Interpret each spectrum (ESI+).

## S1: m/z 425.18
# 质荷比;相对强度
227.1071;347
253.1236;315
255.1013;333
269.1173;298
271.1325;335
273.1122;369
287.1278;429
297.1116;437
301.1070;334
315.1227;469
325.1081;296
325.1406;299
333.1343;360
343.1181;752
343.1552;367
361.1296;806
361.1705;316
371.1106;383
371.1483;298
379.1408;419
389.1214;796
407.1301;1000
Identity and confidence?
Unassigned. RT 4.0 min.

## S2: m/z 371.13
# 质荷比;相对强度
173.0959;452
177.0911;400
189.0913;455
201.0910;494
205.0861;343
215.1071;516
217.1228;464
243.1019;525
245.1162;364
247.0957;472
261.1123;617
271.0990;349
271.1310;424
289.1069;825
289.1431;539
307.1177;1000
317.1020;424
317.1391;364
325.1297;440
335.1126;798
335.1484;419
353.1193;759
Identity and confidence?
By mass alone: 173.0959 C12H13O+. RT 4.0 min.

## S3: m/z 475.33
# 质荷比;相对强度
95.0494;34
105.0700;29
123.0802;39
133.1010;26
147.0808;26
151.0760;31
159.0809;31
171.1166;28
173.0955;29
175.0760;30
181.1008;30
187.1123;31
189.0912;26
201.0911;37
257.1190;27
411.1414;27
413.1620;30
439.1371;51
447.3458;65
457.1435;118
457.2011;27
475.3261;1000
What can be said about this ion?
By mass alone: 171.1166 C13H15+, 151.0760 C9H11O2+, 133.1010 C10H13+, 123.0802 C8H11O+, 105.0700 C8H9+, 95.0494 C6H7O+. RT 4.3 min.

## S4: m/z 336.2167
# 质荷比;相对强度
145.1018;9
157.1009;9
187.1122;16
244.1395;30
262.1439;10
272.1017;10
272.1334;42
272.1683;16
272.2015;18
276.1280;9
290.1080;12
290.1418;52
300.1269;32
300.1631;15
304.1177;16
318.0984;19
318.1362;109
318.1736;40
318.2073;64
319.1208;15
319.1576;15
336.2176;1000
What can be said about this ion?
No annotation. RT 4.6 min.

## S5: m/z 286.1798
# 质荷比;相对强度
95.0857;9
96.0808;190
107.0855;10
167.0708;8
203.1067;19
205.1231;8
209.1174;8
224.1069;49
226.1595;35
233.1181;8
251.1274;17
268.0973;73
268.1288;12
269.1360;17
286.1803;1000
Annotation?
By mass alone: 107.0855 C8H11+, 96.0808 C6H10N+. RT 5.1 min.

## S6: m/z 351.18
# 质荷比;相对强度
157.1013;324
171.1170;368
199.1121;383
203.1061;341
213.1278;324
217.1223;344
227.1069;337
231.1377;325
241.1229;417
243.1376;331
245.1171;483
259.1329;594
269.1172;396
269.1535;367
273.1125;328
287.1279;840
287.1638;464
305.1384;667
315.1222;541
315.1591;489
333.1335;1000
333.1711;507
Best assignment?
By mass alone: 171.1170 C13H15+. RT 5.2 min.

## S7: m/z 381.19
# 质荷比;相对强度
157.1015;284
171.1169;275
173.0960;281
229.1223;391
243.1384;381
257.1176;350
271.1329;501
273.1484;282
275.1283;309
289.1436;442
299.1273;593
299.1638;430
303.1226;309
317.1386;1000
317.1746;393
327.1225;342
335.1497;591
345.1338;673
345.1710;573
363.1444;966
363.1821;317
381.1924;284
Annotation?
By mass alone: 171.1169 C13H15+. RT 5.3 min.

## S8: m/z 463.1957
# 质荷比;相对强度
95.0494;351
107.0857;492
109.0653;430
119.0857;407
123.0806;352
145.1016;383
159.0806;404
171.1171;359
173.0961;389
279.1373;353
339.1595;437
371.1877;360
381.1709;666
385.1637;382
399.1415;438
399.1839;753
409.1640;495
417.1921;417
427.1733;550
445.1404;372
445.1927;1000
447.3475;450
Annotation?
By mass alone: 171.1171 C13H15+, 123.0806 C8H11O+, 119.0857 C9H11+, 109.0653 C7H9O+, 107.0857 C8H11+, 95.0494 C6H7O+. RT 5.5 min.

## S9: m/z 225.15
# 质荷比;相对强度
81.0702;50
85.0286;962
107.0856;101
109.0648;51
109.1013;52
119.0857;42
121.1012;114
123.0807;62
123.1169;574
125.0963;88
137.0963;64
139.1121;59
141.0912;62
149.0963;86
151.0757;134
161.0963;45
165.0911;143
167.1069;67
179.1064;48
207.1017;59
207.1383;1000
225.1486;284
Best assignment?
By mass alone: 167.1069 C10H15O2+, 151.0757 C9H11O2+, 149.0963 C10H13O+, 125.0963 C8H13O+, 123.1169 C9H15+, 121.1012 C9H13+, 107.0856 C8H11+, 85.0286 C4H5O2+. RT 5.9 min.

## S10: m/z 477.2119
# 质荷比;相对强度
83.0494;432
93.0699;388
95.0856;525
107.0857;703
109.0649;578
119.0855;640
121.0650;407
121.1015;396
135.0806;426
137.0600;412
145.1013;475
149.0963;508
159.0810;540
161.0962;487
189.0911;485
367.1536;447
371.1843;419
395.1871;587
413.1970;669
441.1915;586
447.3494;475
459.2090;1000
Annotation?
By mass alone: 149.0963 C10H13O+, 137.0600 C8H9O2+, 135.0806 C9H11O+, 119.0855 C9H11+, 109.0649 C7H9O+, 107.0857 C8H11+, 95.0856 C7H11+, 83.0494 C5H7O+. RT 6.0 min.

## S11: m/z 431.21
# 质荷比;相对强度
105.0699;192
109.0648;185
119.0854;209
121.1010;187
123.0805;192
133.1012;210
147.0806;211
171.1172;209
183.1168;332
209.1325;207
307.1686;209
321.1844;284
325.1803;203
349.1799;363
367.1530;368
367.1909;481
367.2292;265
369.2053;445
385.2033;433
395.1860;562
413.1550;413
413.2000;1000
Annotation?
By mass alone: 171.1172 C13H15+, 133.1012 C10H13+, 123.0805 C8H11O+, 121.1010 C9H13+, 119.0854 C9H11+, 109.0648 C7H9O+, 105.0699 C8H9+. RT 6.8 min.

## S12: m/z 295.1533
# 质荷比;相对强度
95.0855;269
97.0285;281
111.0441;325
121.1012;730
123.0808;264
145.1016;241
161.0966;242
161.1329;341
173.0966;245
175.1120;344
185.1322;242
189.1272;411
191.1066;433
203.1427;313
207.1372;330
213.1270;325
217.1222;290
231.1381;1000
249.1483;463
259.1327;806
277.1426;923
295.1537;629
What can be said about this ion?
By mass alone: 161.1329 C12H17+, 123.0808 C8H11O+, 121.1012 C9H13+, 111.0441 C6H7O2+, 97.0285 C5H5O2+, 95.0855 C7H11+. RT 6.9 min.

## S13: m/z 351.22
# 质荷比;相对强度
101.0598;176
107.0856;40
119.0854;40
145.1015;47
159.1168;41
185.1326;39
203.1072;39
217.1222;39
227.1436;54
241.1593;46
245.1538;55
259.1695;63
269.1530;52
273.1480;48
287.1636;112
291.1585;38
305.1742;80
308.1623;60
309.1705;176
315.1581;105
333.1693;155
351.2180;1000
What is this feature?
By mass alone: 159.1168 C12H15+, 119.0854 C9H11+, 107.0856 C8H11+, 101.0598 C5H9O2+. RT 7.1 min.

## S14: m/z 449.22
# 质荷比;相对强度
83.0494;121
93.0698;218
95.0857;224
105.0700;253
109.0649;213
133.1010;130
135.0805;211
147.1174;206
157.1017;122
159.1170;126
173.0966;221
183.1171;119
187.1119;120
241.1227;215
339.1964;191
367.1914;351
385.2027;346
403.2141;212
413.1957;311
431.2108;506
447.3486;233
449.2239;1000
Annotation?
By mass alone: 159.1170 C12H15+, 147.1174 C11H15+, 135.0805 C9H11O+, 133.1010 C10H13+, 109.0649 C7H9O+, 105.0700 C8H9+, 95.0857 C7H11+, 93.0698 C7H9+. RT 7.2 min.

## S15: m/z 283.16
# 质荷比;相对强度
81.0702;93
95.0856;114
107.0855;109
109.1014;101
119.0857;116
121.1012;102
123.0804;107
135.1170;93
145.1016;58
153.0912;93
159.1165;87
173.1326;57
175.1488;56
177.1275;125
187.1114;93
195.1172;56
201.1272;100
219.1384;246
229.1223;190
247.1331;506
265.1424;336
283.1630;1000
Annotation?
By mass alone: 81.0702 C6H9+. RT 7.5 min.

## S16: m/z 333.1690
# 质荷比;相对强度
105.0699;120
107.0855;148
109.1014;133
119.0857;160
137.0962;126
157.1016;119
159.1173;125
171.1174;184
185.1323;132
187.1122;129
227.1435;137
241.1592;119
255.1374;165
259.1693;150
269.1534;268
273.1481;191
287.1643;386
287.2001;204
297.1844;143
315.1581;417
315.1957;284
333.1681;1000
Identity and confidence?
By mass alone: 171.1174 C13H15+, 159.1173 C12H15+, 137.0962 C9H13O+, 119.0857 C9H11+, 109.1014 C8H13+, 107.0855 C8H11+, 105.0699 C8H9+. RT 8.1 min.

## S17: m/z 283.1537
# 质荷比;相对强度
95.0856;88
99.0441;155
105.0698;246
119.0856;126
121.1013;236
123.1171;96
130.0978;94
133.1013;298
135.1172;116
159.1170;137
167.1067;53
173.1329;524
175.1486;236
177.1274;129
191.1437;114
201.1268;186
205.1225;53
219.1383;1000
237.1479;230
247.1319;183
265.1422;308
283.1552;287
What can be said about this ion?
By mass alone: 173.1329 C13H17+, 159.1170 C12H15+, 135.1172 C10H15+, 133.1013 C10H13+, 121.1013 C9H13+, 119.0856 C9H11+, 105.0698 C8H9+, 99.0441 C5H7O2+. RT 8.4 min.

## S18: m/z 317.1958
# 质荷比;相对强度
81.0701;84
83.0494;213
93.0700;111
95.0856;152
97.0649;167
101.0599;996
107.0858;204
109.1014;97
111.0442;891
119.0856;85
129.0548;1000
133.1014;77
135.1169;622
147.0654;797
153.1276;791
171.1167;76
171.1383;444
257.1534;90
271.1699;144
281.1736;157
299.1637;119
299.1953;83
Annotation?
By mass alone: 171.1383 C10H19O2+, 153.1276 C10H17O+, 147.0654 C6H11O4+, 135.1169 C10H15+, 129.0548 C6H9O3+, 111.0442 C6H7O2+, 101.0599 C5H9O2+, 83.0494 C5H7O+. RT 8.5 min.

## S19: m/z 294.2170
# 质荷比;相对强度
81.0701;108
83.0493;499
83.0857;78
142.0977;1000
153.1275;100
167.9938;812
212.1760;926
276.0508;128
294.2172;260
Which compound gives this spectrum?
By mass alone: 153.1275 C10H17O+, 142.0977 C6H12N3O+, 83.0857 C6H11+, 83.0493 C5H7O+, 81.0701 C6H9+. RT 8.7 min.

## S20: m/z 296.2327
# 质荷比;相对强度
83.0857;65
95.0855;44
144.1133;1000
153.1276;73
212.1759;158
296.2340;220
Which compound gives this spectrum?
By mass alone: 153.1276 C10H17O+, 144.1133 C6H14N3O+, 83.0857 C6H11+. RT 9.1 min.

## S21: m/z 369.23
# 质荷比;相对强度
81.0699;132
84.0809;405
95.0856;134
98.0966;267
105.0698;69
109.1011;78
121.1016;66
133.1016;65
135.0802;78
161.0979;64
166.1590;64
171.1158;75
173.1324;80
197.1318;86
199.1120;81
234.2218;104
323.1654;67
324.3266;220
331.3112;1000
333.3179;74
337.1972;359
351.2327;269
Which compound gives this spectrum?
By mass alone: 173.1324 C13H17+, 135.0802 C9H11O+, 109.1011 C8H13+, 105.0698 C8H9+, 98.0966 C6H12N+, 95.0856 C7H11+, 84.0809 C5H10N+, 81.0699 C6H9+. Possible markers: 84.0809 (lysine or pipecolate immonium). RT 9.8 min.

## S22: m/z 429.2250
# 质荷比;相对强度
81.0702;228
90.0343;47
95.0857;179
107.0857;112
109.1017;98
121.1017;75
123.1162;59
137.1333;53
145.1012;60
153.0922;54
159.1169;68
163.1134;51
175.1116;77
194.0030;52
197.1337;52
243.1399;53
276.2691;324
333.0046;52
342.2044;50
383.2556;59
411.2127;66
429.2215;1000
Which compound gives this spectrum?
By mass alone: 159.1169 C12H15+, 121.1017 C9H13+, 109.1017 C8H13+, 107.0857 C8H11+, 95.0857 C7H11+, 90.0343 C6H4N+, 81.0702 C6H9+. RT 9.9 min.

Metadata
Source given for the study: environmental samples
MS platform: Q Exactive
Material: seawater dissolved organic matter
Method: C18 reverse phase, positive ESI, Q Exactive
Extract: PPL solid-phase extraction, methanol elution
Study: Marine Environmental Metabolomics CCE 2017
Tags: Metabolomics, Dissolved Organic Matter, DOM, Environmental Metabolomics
